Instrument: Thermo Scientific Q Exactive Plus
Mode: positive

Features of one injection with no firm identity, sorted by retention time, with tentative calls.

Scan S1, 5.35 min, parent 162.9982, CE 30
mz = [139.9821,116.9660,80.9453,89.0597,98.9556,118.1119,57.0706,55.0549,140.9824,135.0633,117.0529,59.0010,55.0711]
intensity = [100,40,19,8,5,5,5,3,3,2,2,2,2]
Reads as inorganic or metal-containing ion. Confidence 0.80. The spectrum may be mixed.

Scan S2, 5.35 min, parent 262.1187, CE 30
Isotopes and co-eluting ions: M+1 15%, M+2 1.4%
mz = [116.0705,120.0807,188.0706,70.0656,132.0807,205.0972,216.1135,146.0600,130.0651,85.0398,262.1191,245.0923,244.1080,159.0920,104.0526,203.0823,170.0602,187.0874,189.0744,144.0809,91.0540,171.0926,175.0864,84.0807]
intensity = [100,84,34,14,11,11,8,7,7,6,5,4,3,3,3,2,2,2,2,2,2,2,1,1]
Likely Glycyl-tryptophan, NCC(=O)NC(Cc1c[nH]c2ccccc12)C(=O)O or a close isomer (C13H15N3O3, [M+H]+). Confidence 0.71.
Peak assignments: 70.0656: C4H8N+ loss of C9H8N2O3; 85.0398: C3H5N2O+ loss of C10H11NO2; 116.0705: C5H10NO2+ loss of C8H6N2O; 120.0807: C8H10N+ loss of C5H6N2O3; 130.0651: C9H8N+ loss of C4H8N2O3; 132.0807: C9H10N+ loss of C4H6N2O3; 146.0600: C9H8NO+ loss of C4H8N2O2; 188.0706: C11H10NO2+ loss of C2H6N2O; 205.0972: C11H13N2O2+ loss of C2H3NO; 216.1135: C12H14N3O+ loss of CH2O2; 262.1191: C13H16N3O3+ (precursor)
Possible structures for C13H15N3O3 [M+H]+ (probability): Glycyl-tryptophan, NCC(=O)NC(Cc1c[nH]c2ccccc12)C(=O)O: 71%; none of these: 29%

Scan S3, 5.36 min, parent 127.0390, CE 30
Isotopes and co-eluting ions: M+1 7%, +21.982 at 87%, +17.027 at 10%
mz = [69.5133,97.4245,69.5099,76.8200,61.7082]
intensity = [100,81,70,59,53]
Best ion formula, uncertain: C6H7O3+. This ion alone may not settle the call. Some main peaks are unassigned, so the spectrum may be mixed.

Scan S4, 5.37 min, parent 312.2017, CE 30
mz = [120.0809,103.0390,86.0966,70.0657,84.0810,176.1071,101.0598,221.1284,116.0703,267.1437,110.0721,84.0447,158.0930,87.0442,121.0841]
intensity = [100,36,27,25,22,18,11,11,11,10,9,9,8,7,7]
Composition C13H30NO7+; not identified further. A better scan would help confirm this. Confidence 0.98. The spectrum may be mixed.
Peak assignments: 87.0442: C4H7O2+; 101.0598: C5H9O2+; 103.0390: C4H7O3+; 267.1437: C11H23O7+ loss of C2H7N

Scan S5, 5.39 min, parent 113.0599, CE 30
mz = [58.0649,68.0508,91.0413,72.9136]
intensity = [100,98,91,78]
Best ion formula, uncertain: C6H9O2+. Some main peaks are unassigned, so the spectrum may be mixed. The spectrum may be mixed.

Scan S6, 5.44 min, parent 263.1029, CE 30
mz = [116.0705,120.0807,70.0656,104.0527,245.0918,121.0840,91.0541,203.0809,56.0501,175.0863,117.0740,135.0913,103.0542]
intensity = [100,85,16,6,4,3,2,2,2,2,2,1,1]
Best ion formula, uncertain: C13H15N2O4+. Likely class: Carboxylic acids and derivatives. Confidence 0.68. The spectrum may be mixed.
Peak assignments: 70.0656: C4H8N+ loss of C9H7NO4; 116.0705: C5H10NO2+ loss of C8H5NO2; 120.0807: C8H10N+ loss of C5H5NO4
Possible structures for C13H14N2O4 [M+H]+ (probability): O=C(O)CC1NC(=O)C(Cc2ccccc2)NC1=O: 7%; 6-amino-3-benzyl-1,4-oxazocane-2,5,8-trione, NC1CC(=O)OC(=O)C(Cc2ccccc2)NC1=O: 4%; none of these: 89%

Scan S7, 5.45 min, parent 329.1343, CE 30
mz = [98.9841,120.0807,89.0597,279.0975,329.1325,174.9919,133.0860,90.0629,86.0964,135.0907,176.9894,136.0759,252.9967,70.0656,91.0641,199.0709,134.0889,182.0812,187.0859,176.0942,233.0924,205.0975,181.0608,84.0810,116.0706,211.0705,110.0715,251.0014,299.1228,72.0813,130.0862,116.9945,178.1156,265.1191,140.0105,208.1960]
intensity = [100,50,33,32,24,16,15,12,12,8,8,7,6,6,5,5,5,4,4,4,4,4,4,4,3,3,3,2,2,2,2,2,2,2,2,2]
Ion C14H21N2O7+, likely [M+H]+ of C14H20N2O7; structure open. A better scan would help confirm this. Confidence 0.89. The spectrum may be mixed.
Peak assignments: 70.0656: C4H8N+; 86.0964: C5H12N+; 89.0597: C4H9O2+; 120.0807: C8H10N+; 135.0907: C8H11N2+ loss of C6H10O7; 136.0759: C8H10NO+ loss of C6H11NO6; 182.0812: C9H12NO3+ loss of C5H9NO4; 187.0859: C11H11N2O+ loss of C3H10O6; 199.0709: C8H11N2O4+ loss of C6H10O3; 279.0975: C13H15N2O5+ loss of CH6O2; 329.1325: C14H21N2O7+ (precursor)
Possible structures for C14H20N2O7 [M+H]+ (probability): CC=C(NC1=C(OC)C(=NCC(=O)O)CC(O)(CO)C1)C(=O)O: 17%; COC1=C(NC(C(=O)O)C(C)O)C=C(CO)CC1=NCC(=O)O (in silico): 6%; none of these: 77%

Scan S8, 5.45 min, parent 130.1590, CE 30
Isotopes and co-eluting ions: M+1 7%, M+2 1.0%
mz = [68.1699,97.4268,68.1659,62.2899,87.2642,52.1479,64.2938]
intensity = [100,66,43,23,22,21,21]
Best ion formula, uncertain: C8H20N+. A better scan would help confirm this. Some main peaks are unassigned, so the spectrum may be mixed.

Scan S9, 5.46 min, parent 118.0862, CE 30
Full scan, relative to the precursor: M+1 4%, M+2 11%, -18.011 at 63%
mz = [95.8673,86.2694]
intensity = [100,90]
Best ion formula, uncertain: C5H12NO2+. A better scan would help confirm this. Some main peaks are unassigned, so the spectrum may be mixed.

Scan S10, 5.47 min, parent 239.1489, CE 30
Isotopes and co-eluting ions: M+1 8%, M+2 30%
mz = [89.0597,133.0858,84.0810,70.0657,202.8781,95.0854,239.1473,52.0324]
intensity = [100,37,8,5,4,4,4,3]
[M+H]+ of C10H22O6, probably pentaethylene glycol, OCCOCCOCCOCCOCCO. Likely class: Organooxygen compounds. Confidence 0.88.
Peak assignments: 89.0597: C4H9O2+ loss of C6H14O4; 239.1473: C10H23O6+ (precursor)
Possible structures for C10H22O6 [M+H]+ (probability): pentaethylene glycol, OCCOCCOCCOCCOCCO: 88%; none of these: 12%

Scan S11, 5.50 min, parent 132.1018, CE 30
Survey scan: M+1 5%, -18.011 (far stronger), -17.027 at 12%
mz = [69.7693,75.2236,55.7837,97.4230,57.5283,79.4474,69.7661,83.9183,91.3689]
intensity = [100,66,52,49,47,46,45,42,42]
Composition C6H14NO2+; not identified further. A better scan would help confirm this. Some main peaks are unassigned, so the spectrum may be mixed.

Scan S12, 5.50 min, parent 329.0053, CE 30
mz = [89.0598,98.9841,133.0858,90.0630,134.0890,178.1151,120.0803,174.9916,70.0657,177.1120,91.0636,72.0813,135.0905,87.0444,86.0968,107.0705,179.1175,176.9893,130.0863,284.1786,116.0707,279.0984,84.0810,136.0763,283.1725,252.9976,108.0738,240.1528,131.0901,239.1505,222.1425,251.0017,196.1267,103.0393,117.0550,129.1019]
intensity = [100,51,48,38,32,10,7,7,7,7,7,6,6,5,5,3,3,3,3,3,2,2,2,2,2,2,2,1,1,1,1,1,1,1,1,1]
Best ion formula, uncertain: C9H19Cl3O4P+. The selected precursor is its M+2 isotope peak. The spectrum may be mixed.

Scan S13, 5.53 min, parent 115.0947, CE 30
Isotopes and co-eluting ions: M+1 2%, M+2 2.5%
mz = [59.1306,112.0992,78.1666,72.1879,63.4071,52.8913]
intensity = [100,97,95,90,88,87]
Best ion formula, uncertain: C6H12NO+. The selected precursor is its M+1 isotope peak.

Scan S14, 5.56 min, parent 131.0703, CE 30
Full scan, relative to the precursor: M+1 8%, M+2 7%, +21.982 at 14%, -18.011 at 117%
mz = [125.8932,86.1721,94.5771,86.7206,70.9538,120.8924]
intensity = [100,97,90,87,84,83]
Ion C6H11O3+, likely [M+H]+ of C6H10O3; structure open. Some main peaks are unassigned, so the spectrum may be mixed.

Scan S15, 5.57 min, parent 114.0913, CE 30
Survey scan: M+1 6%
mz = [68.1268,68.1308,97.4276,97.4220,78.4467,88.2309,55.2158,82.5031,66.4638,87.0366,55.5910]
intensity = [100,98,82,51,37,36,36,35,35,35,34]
Best ion formula, uncertain: C6H12NO+. A better scan would help confirm this. Some main peaks are unassigned, so the spectrum may be mixed.

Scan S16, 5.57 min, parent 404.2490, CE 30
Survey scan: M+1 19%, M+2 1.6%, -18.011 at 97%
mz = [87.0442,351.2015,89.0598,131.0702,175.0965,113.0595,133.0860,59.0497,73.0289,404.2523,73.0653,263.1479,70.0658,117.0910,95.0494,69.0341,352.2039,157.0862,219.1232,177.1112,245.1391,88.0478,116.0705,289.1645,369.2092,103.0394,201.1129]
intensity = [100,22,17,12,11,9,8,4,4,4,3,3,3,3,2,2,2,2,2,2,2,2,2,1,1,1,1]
Best ion formula, uncertain: C16H38NO10+. This ion alone may not settle the call. Confidence 0.81.
Peak assignments: 87.0442: C4H7O2+; 89.0598: C4H9O2+; 113.0595: C6H9O2+; 131.0702: C6H11O3+; 175.0965: C8H15O4+; 351.2015: C16H31O8+ loss of 2 H2O + NH3; 404.2523: C16H38NO10+ (precursor)
